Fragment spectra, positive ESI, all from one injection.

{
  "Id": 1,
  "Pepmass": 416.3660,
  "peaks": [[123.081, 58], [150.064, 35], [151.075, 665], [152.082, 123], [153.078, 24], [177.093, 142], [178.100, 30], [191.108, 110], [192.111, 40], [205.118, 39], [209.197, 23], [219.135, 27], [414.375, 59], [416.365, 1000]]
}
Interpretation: Small ions: 152.082 C7H10N3O+, 123.081 C8H11O+. Formula: undetermined. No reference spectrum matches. Observed at 566 s.

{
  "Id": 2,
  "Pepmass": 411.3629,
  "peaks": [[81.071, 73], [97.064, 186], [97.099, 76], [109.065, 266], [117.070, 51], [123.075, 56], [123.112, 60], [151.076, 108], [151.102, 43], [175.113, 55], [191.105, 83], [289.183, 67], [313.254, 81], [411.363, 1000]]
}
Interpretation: Ion formula probably C29H47O+. Observed at 566 s.

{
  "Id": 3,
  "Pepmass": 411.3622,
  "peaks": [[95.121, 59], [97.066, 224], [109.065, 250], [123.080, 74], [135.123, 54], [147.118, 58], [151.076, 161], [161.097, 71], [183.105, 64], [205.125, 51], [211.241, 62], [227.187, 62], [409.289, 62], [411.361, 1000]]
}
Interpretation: Ion formula probably C29H47O+. Observed at 568 s.

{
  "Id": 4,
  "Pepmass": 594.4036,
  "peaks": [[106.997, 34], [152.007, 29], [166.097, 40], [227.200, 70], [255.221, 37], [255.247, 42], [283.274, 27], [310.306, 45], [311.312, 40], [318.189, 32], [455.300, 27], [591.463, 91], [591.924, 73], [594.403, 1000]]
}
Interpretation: Small ions: 166.097 C8H12N3O+. Formula: undetermined. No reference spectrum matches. Observed at 568 s.

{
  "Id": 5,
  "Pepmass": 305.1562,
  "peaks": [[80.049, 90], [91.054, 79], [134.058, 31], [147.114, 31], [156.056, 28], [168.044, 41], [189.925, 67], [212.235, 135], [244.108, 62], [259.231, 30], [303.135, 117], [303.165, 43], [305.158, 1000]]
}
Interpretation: Small ions: 156.056 C9H6N3+, 91.054 C7H7+, 80.049 C5H6N+. Formula: undetermined. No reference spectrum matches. Observed at 571 s.

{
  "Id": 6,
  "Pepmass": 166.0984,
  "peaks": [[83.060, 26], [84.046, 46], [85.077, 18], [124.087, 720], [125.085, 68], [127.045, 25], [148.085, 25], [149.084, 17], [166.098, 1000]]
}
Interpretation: Losses from the precursor: C2H2O to 124.087. Small ions: 124.087 C6H10N3+. Formula candidates: C8H12N3O+ 0.29. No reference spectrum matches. Observed at 573 s.

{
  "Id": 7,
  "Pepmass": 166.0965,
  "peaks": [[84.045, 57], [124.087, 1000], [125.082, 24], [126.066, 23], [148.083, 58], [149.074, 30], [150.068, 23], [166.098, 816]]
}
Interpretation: Ion C8H12N3O+, likely [M+H]+ of C8H11N3O; structure open. (p = 0.88). Observed at 574 s.
Possible structures for C8H11N3O [M+H]+ (probability): CC(=O)Nc1ccc(C)c(N)n1 (in silico) (8%) | CC(=O)Nc1cc(C)cc(N)n1 (in silico) (4%) | CC(=O)Nc1nc(N)ccc1C (in silico) (3%) | none of these (85%)
Annotated peaks: m/z 84.045 C4H6NO+ loss of C4H6N2 | m/z 124.087 C6H10N3+ loss of C2H2O | m/z 166.098 precursor

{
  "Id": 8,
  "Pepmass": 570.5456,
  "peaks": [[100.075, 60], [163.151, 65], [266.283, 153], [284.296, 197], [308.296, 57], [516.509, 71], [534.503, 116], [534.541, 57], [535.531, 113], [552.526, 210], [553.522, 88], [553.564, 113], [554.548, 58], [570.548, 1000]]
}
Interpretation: Ion C35H72NO4+, likely [M+H]+ of C35H71NO4; structure open. Observed at 575 s.

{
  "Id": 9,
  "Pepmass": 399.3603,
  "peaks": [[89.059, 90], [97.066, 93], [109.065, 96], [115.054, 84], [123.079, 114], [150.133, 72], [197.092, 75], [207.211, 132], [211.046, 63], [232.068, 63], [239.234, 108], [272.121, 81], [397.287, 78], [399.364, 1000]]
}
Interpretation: The ion is C28H47O+. This scan alone may not settle the call. Observed at 575 s.

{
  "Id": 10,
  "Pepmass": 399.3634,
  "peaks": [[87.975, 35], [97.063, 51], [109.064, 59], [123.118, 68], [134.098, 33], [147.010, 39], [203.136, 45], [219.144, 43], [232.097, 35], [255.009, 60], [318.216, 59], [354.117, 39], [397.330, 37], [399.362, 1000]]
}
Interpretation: Ion formula probably C28H47O+. Observed at 577 s.

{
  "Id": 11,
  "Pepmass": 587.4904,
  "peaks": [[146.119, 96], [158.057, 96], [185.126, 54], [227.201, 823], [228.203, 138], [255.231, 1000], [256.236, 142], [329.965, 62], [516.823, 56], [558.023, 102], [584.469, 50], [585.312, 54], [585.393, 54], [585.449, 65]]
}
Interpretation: Ion formula probably C34H67O7+. This scan alone may not settle the call. (p = 0.83). Observed at 578 s.
Annotated peaks: m/z 227.201 C14H27O2+ | m/z 255.231 C16H31O2+

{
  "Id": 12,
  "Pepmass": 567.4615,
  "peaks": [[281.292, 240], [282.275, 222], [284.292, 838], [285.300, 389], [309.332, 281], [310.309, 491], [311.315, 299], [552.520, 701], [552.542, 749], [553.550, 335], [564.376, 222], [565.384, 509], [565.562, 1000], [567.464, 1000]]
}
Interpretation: Formula: undetermined. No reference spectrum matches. Observed at 579 s.

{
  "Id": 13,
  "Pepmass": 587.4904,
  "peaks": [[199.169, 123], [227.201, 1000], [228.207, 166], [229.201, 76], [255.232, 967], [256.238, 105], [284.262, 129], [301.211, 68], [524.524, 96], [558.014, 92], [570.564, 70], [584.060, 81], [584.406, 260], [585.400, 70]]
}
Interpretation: Ion formula probably C34H67O7+. This scan alone may not settle the call. (p = 0.82). Observed at 579 s.
Annotated peaks: m/z 199.169 C12H23O2+ | m/z 227.201 C14H27O2+ | m/z 255.232 C16H31O2+

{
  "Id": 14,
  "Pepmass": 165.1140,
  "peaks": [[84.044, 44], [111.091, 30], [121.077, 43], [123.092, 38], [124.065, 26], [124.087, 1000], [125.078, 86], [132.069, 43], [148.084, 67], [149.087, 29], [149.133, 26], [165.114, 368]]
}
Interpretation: The ion is C8H13N4+. This scan alone may not settle the call. (p = 0.93). Observed at 580 s.
Annotated peaks: m/z 124.087 C6H10N3+ loss of C2H3N | m/z 165.114 precursor

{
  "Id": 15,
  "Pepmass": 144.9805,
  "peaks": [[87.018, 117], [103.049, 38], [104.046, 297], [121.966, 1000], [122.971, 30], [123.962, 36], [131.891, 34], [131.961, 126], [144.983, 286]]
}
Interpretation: Reads as inorganic or metal-containing ion. This scan alone may not settle the call. (p = 0.74). Observed at 580 s.

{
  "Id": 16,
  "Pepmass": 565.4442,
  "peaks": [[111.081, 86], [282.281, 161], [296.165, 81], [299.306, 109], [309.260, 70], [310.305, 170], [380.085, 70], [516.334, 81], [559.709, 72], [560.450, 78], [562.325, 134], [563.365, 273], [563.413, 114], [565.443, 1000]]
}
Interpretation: Ion formula probably C32H62NaO6+. This ion alone may not settle the call. Observed at 581 s.

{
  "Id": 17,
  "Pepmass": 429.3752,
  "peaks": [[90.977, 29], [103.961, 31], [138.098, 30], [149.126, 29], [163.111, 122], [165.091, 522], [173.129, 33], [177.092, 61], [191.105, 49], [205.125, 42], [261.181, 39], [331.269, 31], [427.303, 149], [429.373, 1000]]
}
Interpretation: The ion is C29H49O2+. This scan alone may not settle the call. (p = 0.97). Observed at 582 s.
Annotated peaks: m/z 163.111 C11H15O+ | m/z 165.091 C10H13O2+ | m/z 177.092 C11H13O2+ | m/z 429.373 precursor

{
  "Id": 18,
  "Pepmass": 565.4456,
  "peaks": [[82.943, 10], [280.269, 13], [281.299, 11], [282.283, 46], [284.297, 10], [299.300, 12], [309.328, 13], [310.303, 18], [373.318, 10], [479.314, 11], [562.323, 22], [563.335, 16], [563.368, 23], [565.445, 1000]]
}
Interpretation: Ion formula probably C32H62NaO6+. This ion alone may not settle the call. Observed at 583 s.

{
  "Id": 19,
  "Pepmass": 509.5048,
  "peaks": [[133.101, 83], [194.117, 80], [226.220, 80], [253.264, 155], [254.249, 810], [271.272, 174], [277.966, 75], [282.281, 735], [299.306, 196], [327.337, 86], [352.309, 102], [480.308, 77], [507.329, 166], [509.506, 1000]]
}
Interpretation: Ion formula probably C32H65N2O2+. This scan alone may not settle the call. (p = 0.78). Observed at 583 s.
Possible structures for C32H64N2O2 [M+H]+ (probability): N-[2-(tetradecanoylamino)ethyl]hexadecanamide, CCCCCCCCCCCCCCCC(=O)NCCNC(=O)CCCCCCCCCCCCC (11%) | N-[4-(tetradecanoylamino)butyl]tetradecanamide, CCCCCCCCCCCCCC(=O)NCCCCNC(=O)CCCCCCCCCCCCC (3%) | none of these (86%)
Annotated peaks: m/z 253.264 C16H33N2+ | m/z 254.249 C16H32NO+ | m/z 299.306 C18H39N2O+ | m/z 327.337 C20H43N2O+ | m/z 509.506 precursor

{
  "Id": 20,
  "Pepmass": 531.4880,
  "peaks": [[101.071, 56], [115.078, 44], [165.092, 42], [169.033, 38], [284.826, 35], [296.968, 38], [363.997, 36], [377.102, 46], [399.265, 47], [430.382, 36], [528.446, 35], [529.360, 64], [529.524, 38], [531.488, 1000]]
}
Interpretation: Ion formula probably C32H64N2NaO2+. This ion alone may not settle the call. Observed at 583 s.

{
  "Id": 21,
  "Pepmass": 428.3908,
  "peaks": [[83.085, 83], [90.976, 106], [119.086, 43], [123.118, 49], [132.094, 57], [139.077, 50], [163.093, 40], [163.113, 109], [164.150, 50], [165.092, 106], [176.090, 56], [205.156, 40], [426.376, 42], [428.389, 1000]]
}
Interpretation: Small ions: 165.092 C10H13O2+, 119.086 C9H11+. Formula: undetermined. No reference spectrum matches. Observed at 585 s.

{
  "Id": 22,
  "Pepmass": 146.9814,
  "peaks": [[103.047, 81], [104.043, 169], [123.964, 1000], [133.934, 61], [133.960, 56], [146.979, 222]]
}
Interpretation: Reads as inorganic or metal-containing ion. This scan alone may not settle the call. (p = 0.62). Observed at 585 s.

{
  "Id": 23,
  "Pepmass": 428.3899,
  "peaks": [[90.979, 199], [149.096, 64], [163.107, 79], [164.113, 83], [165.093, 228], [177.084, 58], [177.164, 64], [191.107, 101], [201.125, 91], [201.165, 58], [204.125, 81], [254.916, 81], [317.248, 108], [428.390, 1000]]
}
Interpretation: Formula: undetermined. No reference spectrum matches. Observed at 586 s.

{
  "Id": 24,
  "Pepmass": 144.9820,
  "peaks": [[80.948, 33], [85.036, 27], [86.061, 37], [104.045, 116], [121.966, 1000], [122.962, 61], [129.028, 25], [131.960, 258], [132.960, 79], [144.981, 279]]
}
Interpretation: Reads as inorganic or metal-containing ion. (p = 0.80). Observed at 586 s.

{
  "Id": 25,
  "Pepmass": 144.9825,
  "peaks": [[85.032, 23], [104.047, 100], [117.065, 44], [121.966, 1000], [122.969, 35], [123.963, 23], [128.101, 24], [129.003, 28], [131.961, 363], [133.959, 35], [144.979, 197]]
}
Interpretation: Reads as inorganic or metal-containing ion. (p = 0.80). Observed at 587 s.

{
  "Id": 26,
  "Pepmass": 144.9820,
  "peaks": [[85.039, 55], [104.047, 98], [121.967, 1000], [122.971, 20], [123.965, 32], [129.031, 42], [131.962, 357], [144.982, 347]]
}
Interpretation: Reads as inorganic or metal-containing ion. (p = 0.80). Observed at 587 s.

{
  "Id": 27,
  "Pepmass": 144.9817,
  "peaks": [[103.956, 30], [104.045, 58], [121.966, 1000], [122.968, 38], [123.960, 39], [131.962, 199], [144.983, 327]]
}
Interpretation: Reads as inorganic or metal-containing ion. (p = 0.80). Observed at 588 s.

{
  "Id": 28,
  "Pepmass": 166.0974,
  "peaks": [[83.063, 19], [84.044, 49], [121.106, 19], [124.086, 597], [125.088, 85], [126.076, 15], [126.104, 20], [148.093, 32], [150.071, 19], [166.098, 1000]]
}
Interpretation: Ion C8H12N3O+, likely [M+H]+ of C8H11N3O; structure open. Class: Organonitrogen compounds. This scan alone may not settle the call. (p = 0.91). Observed at 589 s.
Annotated peaks: m/z 84.044 C4H6NO+ loss of C4H6N2 | m/z 124.086 C6H10N3+ loss of C2H2O | m/z 166.098 precursor

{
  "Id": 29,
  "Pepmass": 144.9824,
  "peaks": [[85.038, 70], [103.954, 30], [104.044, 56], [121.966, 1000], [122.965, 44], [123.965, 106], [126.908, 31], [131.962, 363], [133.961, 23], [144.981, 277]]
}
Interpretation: Reads as inorganic or metal-containing ion. (p = 0.80). Observed at 589 s.

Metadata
Species: Homo sapiens
Acquired on: maXis
Preparation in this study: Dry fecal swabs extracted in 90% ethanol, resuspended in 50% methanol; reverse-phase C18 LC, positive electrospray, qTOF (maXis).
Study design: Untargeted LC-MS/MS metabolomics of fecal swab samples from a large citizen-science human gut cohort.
Clinical group: healthy
Material: feces
Extract: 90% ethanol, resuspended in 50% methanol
Title: AmericanGut3K dataset
MassIVE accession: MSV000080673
